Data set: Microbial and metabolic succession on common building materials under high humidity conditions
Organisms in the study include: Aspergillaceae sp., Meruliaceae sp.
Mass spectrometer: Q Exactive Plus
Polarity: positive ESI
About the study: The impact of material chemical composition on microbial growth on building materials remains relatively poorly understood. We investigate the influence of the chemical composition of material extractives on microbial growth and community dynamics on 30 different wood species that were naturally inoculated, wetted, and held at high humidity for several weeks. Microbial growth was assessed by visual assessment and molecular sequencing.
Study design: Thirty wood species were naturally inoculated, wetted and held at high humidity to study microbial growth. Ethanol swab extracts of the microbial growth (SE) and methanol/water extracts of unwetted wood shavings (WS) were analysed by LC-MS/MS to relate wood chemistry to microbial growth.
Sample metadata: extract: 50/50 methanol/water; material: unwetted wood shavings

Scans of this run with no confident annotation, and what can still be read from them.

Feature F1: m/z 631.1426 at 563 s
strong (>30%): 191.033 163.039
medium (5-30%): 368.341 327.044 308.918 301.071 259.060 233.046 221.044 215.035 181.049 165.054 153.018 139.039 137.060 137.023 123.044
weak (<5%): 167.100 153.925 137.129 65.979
Tentative composition C33H27O13+.
Annotated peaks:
- 301.071 C16H13O6+
- 259.060 C14H11O5+
- 221.044 C11H9O5+
- 191.033 C10H7O4+
- 181.049 C9H9O4+
- 165.054 C9H9O3+
- 163.039 C9H7O3+
- 153.018 C7H5O4+
- 139.039 C7H7O3+
- 137.060 C8H9O2+
- 137.023 C7H5O3+
- 123.044 C7H7O2+
Ranked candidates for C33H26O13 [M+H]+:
- O=c1ccc2c3c(c(O)cc2o1)C(c1c(O)cc(O)c2c1OC(c1ccc(O)c(O)c1)C(O)C2)C(O)C(c1ccc(O)c(O)c1)O3 0.35
- other 0.65

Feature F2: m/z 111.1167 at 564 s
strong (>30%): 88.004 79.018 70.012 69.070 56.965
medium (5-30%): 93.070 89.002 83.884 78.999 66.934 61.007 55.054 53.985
The ion is C8H15+. Possibly formed in the source. Some main peaks are unassigned, so the spectrum may be mixed.

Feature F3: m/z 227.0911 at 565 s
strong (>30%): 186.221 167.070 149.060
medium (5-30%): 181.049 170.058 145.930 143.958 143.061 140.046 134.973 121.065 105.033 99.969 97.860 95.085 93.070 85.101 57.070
Likely formula C11H14O5 ([M+H]+, ion C11H15O5+).
Annotated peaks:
- 181.049 C9H9O4+ loss of C2H6O
- 170.058 C8H10O4+•
- 167.070 C9H11O3+ loss of C2H4O2
- 149.060 C9H9O2+ loss of C2H6O3
- 121.065 C8H9O+ loss of C3H6O4
- 105.033 C7H5O+ loss of C4H10O4
- 95.085 C7H11+ loss of C4H4O5
- 93.070 C7H9+ loss of C4H6O5
- 57.070 C4H9+ loss of C7H6O5

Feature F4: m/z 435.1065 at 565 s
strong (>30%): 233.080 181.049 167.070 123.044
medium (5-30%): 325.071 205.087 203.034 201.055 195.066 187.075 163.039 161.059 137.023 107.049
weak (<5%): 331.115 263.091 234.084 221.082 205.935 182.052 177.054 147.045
Tentative composition C24H19O8+.
Annotated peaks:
- 325.071 C18H13O6+ loss of C6H6O2
- 233.080 C13H13O4+
- 203.034 C11H7O4+
- 201.055 C12H9O3+
- 187.075 C12H11O2+
- 181.049 C9H9O4+
- 177.054 C10H9O3+
- 167.070 C9H11O3+
- 163.039 C9H7O3+
- 161.059 C10H9O2+
- 147.045 C9H7O2+
- 137.023 C7H5O3+
- 123.044 C7H7O2+
- 107.049 C7H7O+
Ranked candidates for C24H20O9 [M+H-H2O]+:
- Cinchonain-Ib, O=C1CC(c2ccc(O)c(O)c2)c2c(cc(O)c3c2OC(c2ccc(O)c(O)c2)C(O)C3)O1 0.10
- other 0.90

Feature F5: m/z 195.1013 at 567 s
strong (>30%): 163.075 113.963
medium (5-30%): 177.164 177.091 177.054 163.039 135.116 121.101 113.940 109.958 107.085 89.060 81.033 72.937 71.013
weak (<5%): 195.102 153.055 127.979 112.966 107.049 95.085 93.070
Tentative composition C11H15O3+. Some main peaks are unassigned, so the spectrum may be mixed.

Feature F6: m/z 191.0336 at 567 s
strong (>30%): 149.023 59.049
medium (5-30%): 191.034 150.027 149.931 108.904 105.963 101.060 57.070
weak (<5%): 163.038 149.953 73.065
Likely formula C10H6O4 ([M+H]+, ion C10H7O4+).

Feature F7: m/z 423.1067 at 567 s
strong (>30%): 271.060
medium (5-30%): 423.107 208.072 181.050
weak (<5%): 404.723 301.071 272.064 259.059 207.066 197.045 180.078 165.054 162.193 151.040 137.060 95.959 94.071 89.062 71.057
Likely formula C23H18O8 ([M+H]+, ion C23H19O8+).
Annotated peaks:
- 423.107 precursor
- 271.060 C15H11O5+ loss of C8H8O3
- 259.059 C14H11O5+ loss of C9H8O3
- 208.072 C11H12O4+•
- 181.050 C9H9O4+

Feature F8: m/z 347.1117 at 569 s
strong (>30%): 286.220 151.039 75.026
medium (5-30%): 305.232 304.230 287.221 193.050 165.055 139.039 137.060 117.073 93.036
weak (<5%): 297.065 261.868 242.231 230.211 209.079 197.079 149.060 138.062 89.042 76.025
Tentative composition C18H19O7+. A better scan would help confirm this. Some main peaks are unassigned, so the spectrum may be mixed.

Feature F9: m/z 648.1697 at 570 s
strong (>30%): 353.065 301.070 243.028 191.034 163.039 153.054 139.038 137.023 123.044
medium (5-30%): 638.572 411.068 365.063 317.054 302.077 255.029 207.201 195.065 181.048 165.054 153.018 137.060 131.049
Tentative composition C33H30NO13+.
Annotated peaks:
- 365.063 C20H13O7+
- 353.065 C19H13O7+
- 301.070 C16H13O6+
- 243.028 C13H7O5+
- 195.065 C10H11O4+
- 191.034 C10H7O4+
- 165.054 C9H9O3+
- 163.039 C9H7O3+
- 153.054 C8H9O3+
- 153.018 C7H5O4+
- 139.038 C7H7O3+
- 137.060 C8H9O2+
- 137.023 C7H5O3+
- 131.049 C9H7O+
- 123.044 C7H7O2+

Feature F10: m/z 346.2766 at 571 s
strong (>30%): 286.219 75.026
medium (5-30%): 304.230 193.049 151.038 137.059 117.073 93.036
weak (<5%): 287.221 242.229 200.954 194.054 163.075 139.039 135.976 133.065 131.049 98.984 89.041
Precursor loses C3H6 to 304.230. Ranked ion formulas (unconfirmed): C19H40NO2S+ (score 0.19, explains 66%).

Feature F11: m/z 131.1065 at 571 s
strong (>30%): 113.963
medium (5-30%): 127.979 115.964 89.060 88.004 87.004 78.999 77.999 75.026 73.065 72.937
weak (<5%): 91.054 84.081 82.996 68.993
The ion is C7H15O2+. This ion alone may not settle the call. Some main peaks are unassigned, so the spectrum may be mixed.

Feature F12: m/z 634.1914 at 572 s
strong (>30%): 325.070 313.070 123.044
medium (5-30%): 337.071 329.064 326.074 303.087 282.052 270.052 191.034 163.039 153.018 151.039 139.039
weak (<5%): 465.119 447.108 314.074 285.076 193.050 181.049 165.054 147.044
Tentative composition C33H32NO12+.
Annotated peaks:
- 337.071 C19H13O6+
- 329.064 C17H13O7+
- 325.070 C18H13O6+
- 313.070 C17H13O6+
- 303.087 C16H15O6+
- 282.052 C16H10O5+•
- 191.034 C10H7O4+
- 165.054 C9H9O3+
- 163.039 C9H7O3+
- 153.018 C7H5O4+
- 151.039 C8H7O3+
- 139.039 C7H7O3+
- 123.044 C7H7O2+

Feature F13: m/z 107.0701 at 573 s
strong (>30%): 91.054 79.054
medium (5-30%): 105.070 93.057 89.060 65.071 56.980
The ion is C4H11O3+. Some main peaks are unassigned, so the spectrum may be mixed.

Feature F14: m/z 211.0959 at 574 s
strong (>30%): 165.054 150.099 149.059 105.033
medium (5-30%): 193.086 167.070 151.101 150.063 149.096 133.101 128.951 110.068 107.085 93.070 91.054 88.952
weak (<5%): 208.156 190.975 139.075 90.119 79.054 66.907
Likely formula C11H14O4 ([M+H]+, ion C11H15O4+).
Annotated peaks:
- 193.086 C11H13O3+ loss of H2O
- 167.070 C9H11O3+ loss of C2H4O
- 165.054 C9H9O3+ loss of C2H6O
- 149.096 C10H13O+ loss of CH2O3
- 149.059 C9H9O2+ loss of C2H6O2
- 139.075 C8H11O2+ loss of C3H4O2
- 133.101 C10H13+ loss of CH2O4
- 107.085 C8H11+ loss of C3H4O4
- 105.033 C7H5O+ loss of C4H10O3
- 93.070 C7H9+ loss of C4H6O4
- 91.054 C7H7+ loss of C4H8O4
- 79.054 C6H7+ loss of C5H8O4

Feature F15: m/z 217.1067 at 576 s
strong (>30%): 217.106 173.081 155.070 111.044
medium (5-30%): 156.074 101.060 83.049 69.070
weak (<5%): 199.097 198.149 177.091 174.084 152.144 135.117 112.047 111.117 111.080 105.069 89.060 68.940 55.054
[M+H]+ of C10H16O5; best candidate, uncertain: Lactone G (AA-DEG), O=C1CCCCC(=O)OCCOCCO1.
Annotated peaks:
- 217.106 precursor
- 199.097 C10H15O4+ loss of H2O
- 173.081 C8H13O4+ loss of C2H4O
- 155.070 C8H11O3+ loss of C2H6O2
- 111.117 C8H15+ loss of C2H2O5
- 111.044 C6H7O2+ loss of C4H10O3
- 101.060 C5H9O2+ loss of C5H8O3
- 83.049 C5H7O+ loss of C5H10O4
- 69.070 C5H9+ loss of C5H8O5
Ranked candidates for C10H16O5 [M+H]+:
- Lactone G (AA-DEG), O=C1CCCCC(=O)OCCOCCO1 0.61
- other 0.39

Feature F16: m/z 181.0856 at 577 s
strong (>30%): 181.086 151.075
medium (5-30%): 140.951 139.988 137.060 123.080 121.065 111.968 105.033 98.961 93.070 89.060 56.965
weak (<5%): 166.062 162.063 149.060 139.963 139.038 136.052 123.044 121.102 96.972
Likely formula C10H12O3 ([M+H]+, ion C10H13O3+).
Annotated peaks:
- 181.086 precursor
- 166.062 C9H10O3+•
- 151.075 C9H11O2+ loss of CH2O
- 149.060 C9H9O2+ loss of CH4O
- 139.038 C7H7O3+ loss of C3H6
- 137.060 C8H9O2+ loss of C2H4O
- 136.052 C8H8O2+•
- 123.080 C8H11O+ loss of C2H2O2
- 123.044 C7H7O2+ loss of C3H6O
- 121.065 C8H9O+ loss of C2H4O2
- 105.033 C7H5O+ loss of C3H8O2
- 93.070 C7H9+ loss of C3H4O3
- 89.060 C4H9O2+ loss of C6H4O

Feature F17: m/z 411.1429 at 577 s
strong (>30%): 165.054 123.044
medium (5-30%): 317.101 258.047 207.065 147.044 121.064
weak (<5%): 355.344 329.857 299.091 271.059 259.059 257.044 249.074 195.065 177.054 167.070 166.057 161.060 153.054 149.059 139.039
Ranked ion formulas (unconfirmed): C23H23O7+ (score 0.88, explains 90%); C15H27N2O9S+ (score 0.10, explains 93%). Under C23H23O7+: assigned ions: 317.101 C17H17O6+, 207.065 C11H11O4+, 177.054 C10H9O3+, 167.070 C9H11O3+, 165.054 C9H9O3+, 153.054 C8H9O3+, 149.059 C9H9O2+, 147.044 C9H7O2+, 139.039 C7H7O3+, 123.044 C7H7O2+, 121.064 C8H9O+.

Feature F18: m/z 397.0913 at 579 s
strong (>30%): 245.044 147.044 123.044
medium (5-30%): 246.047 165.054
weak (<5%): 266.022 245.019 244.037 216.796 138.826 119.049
Likely formula C21H16O8 ([M+H]+, ion C21H17O8+).
Annotated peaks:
- 245.044 C13H9O5+ loss of C8H8O3
- 165.054 C9H9O3+
- 147.044 C9H7O2+
- 123.044 C7H7O2+
Ranked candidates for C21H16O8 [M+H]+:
- Oc1ccc(C2Oc3c(c(O)cc4oc5cc(O)c(O)cc5c34)CC2O)cc1O 0.21
- other 0.79

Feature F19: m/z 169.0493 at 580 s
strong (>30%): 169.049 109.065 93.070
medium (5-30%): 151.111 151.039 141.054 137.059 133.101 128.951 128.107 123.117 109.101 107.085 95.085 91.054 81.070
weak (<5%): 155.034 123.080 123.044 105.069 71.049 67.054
Likely formula C8H8O4 ([M+H]+, ion C8H9O4+).

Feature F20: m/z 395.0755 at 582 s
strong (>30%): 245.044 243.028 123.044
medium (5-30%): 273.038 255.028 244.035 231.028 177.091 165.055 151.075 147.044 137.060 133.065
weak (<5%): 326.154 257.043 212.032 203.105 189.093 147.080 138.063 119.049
Likely formula C21H14O8 ([M+H]+, ion C21H15O8+).
Annotated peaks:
- 273.038 C14H9O6+ loss of C7H6O2
- 245.044 C13H9O5+ loss of C8H6O3
- 243.028 C13H7O5+ loss of C8H8O3
- 231.028 C12H7O5+ loss of C9H8O3
- 165.055 C9H9O3+
- 147.044 C9H7O2+
- 133.065 C9H9O+
- 123.044 C7H7O2+
Ranked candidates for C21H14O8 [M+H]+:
- O=C1c2c(O)cc3oc4cc(O)c(O)cc4c3c2OC1Cc1ccc(O)c(O)c1 0.06
- O=C1c2c(cc3oc4cc(O)c(O)cc4c3c2O)OC1Cc1ccc(O)c(O)c1 0.04
- other 0.90

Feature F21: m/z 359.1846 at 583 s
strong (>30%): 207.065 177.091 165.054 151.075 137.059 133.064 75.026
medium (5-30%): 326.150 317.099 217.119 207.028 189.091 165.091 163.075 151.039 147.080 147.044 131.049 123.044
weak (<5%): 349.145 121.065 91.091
[M+H]+ of C21H26O5; best candidate, uncertain: Malabaricone C, O=C(CCCCCCCCc1ccc(O)c(O)c1)c1c(O)cccc1O.
Annotated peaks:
- 207.065 C11H11O4+ loss of C10H16O
- 207.028 C10H7O5+ loss of C11H20
- 189.091 C12H13O2+ loss of C9H14O3
- 177.091 C11H13O2+ loss of C10H14O3
- 165.091 C10H13O2+ loss of C11H14O3
- 165.054 C9H9O3+ loss of C12H18O2
- 163.075 C10H11O2+ loss of C11H16O3
- 151.075 C9H11O2+
- 151.039 C8H7O3+
- 147.080 C10H11O+
- 147.044 C9H7O2+
- 137.059 C8H9O2+
- 133.064 C9H9O+
- 131.049 C9H7O+
- 123.044 C7H7O2+
- 121.065 C8H9O+
Ranked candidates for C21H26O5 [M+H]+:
- Malabaricone C, O=C(CCCCCCCCc1ccc(O)c(O)c1)c1c(O)cccc1O 0.50
- other 0.50

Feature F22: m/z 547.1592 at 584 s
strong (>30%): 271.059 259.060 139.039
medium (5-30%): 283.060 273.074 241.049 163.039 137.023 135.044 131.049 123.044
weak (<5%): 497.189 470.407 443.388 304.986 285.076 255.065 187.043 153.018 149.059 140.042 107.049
Likely formula C30H26O10 ([M+H]+, ion C30H27O10+). Likely class: Flavonoids.
Annotated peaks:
- 283.060 C16H11O5+
- 271.059 C15H11O5+
- 259.060 C14H11O5+
- 241.049 C14H9O4+
- 163.039 C9H7O3+
- 149.059 C9H9O2+
- 139.039 C7H7O3+
- 137.023 C7H5O3+
- 135.044 C8H7O2+
- 131.049 C9H7O+
- 123.044 C7H7O2+
- 107.049 C7H7O+
